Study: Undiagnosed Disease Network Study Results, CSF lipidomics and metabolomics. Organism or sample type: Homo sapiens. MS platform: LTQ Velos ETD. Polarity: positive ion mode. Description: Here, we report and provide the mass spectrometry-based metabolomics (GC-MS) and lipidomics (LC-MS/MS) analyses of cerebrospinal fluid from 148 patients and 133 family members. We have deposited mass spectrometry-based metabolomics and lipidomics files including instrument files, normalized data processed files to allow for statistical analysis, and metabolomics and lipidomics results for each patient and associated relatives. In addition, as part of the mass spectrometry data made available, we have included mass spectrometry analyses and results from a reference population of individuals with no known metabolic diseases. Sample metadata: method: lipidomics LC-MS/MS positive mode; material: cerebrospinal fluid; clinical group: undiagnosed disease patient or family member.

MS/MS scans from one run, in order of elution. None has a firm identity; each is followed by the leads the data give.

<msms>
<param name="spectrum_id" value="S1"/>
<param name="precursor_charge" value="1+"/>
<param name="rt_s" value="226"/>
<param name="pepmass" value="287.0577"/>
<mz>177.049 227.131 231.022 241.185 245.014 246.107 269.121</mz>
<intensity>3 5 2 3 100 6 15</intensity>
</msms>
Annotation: Tentative composition C15H12ClN2O2+. This scan alone may not settle the call. Some main peaks are unassigned, so the spectrum may be mixed.

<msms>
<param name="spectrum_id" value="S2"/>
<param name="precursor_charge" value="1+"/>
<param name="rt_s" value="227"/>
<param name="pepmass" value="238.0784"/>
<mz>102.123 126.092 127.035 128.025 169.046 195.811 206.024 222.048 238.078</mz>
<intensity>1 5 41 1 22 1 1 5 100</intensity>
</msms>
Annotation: Tentatively Fc1ccc(C2(Cn3cncn3)CO2)c(F)c1 or a related isomer (C11H9F2N3O, [M+H]+).
Chance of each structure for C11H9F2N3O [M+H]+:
25% Fc1ccc(C2(Cn3cncn3)CO2)c(F)c1
75% other
Annotated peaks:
m/z 127.035 C7H5F2+ loss of C4H5N3O
m/z 169.046 C9H7F2O+ loss of C2H3N3
m/z 222.048 C10H6F2N3O+ loss of CH4
m/z 238.078 precursor

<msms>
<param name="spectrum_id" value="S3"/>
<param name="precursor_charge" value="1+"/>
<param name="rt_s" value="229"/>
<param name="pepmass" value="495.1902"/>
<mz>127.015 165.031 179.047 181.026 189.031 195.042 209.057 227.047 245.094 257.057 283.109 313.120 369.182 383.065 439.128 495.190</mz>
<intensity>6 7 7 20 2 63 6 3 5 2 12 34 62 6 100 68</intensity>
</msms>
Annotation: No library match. Formula candidates: C21H37O9P2+ 0.83. Top candidate: [M+H]+ of C21H36O9P2. If C21H37O9P2+: fragments: 439.128 C17H29O9P2+, 383.065 C13H21O9P2+, 369.182 C19H30O5P+, 313.120 C15H22O5P+, 283.109 C14H20O4P+, 245.094 C11H18O4P+, 209.057 C7H14O5P+, 195.042 C6H12O5P+, 181.026 C5H10O5P+, 179.047 C6H12O4P+, 165.031 C5H10O4P+, 127.015 C2H8O4P+. Losses from the precursor: C4H8 to 439.128.

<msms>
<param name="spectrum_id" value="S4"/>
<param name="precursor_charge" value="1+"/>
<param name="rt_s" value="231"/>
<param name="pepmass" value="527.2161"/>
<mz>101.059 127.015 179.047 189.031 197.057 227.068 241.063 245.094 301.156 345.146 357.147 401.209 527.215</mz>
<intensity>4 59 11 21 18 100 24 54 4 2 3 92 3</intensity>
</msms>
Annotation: C22H41O10P2+; most likely C22H40O10P2 as [M+H]+. No structure assigned.
Chance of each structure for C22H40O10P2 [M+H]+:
14% COP(=O)(OC)OCC(CO)(CO)COP(=O)(OC)Oc1ccc(C(C)(C)C)cc1C(C)(C)C (in silico)
86% other
Annotated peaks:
m/z 127.015 C2H8O4P+
m/z 179.047 C6H12O4P+
m/z 189.031 C7H10O4P+
m/z 197.057 C6H14O5P+
m/z 227.068 C7H16O6P+
m/z 241.063 C11H14O4P+
m/z 245.094 C11H18O4P+
m/z 401.209 C20H34O6P+ loss of C2H7O4P
m/z 527.215 precursor

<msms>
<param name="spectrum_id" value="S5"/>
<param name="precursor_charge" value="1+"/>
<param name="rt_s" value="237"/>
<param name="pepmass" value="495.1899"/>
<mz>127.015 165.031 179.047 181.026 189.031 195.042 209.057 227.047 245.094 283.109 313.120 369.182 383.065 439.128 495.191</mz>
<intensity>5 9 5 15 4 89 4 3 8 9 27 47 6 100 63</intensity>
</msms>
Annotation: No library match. Formula candidates: C21H37O9P2+ 0.85. Top candidate: [M+H]+ of C21H36O9P2. If C21H37O9P2+: peaks explained: 439.128 C17H29O9P2+, 383.065 C13H21O9P2+, 369.182 C19H30O5P+, 313.120 C15H22O5P+, 283.109 C14H20O4P+, 245.094 C11H18O4P+, 195.042 C6H12O5P+, 181.026 C5H10O5P+, 179.047 C6H12O4P+, 165.031 C5H10O4P+, 127.015 C2H8O4P+. Losses from the precursor: C4H8 to 439.128.

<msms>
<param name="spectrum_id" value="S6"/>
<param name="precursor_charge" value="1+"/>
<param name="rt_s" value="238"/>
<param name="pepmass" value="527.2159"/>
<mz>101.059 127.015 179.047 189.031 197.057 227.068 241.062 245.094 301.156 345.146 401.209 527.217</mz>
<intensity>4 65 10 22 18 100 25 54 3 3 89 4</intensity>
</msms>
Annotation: C22H41O10P2+; most likely C22H40O10P2 as [M+H]+. No structure assigned.
Chance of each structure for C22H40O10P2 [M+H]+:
14% COP(=O)(OC)OCC(CO)(CO)COP(=O)(OC)Oc1ccc(C(C)(C)C)cc1C(C)(C)C (in silico)
86% other
Annotated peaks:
m/z 127.015 C2H8O4P+
m/z 179.047 C6H12O4P+
m/z 189.031 C7H10O4P+
m/z 197.057 C6H14O5P+
m/z 227.068 C7H16O6P+
m/z 241.062 C11H14O4P+
m/z 245.094 C11H18O4P+
m/z 401.209 C20H34O6P+ loss of C2H7O4P
m/z 527.217 precursor

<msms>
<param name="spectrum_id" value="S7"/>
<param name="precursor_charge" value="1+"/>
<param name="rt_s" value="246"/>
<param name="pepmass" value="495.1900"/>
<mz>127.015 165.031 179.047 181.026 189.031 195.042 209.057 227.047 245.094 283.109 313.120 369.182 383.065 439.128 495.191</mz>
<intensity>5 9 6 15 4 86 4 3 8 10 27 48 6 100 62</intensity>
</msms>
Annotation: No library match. Formula candidates: C21H37O9P2+ 0.85. Top candidate: [M+H]+ of C21H36O9P2. If C21H37O9P2+: assigned ions: 439.128 C17H29O9P2+, 383.065 C13H21O9P2+, 369.182 C19H30O5P+, 313.120 C15H22O5P+, 283.109 C14H20O4P+, 245.094 C11H18O4P+, 209.057 C7H14O5P+, 195.042 C6H12O5P+, 181.026 C5H10O5P+, 179.047 C6H12O4P+, 165.031 C5H10O4P+, 127.015 C2H8O4P+. Losses from the precursor: C4H8 to 439.128.

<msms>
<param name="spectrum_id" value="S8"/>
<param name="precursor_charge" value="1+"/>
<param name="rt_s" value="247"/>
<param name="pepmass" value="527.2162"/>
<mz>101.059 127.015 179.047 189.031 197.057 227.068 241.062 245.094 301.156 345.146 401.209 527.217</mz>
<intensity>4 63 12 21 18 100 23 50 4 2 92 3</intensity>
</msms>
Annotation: C22H41O10P2+; most likely C22H40O10P2 as [M+H]+. No structure assigned.
Chance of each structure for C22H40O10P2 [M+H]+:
14% COP(=O)(OC)OCC(CO)(CO)COP(=O)(OC)Oc1ccc(C(C)(C)C)cc1C(C)(C)C (in silico)
86% other
Annotated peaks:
m/z 101.059 C5H9O2+
m/z 127.015 C2H8O4P+
m/z 179.047 C6H12O4P+
m/z 189.031 C7H10O4P+
m/z 197.057 C6H14O5P+
m/z 227.068 C7H16O6P+
m/z 241.062 C11H14O4P+
m/z 245.094 C11H18O4P+
m/z 401.209 C20H34O6P+ loss of C2H7O4P
m/z 527.217 precursor
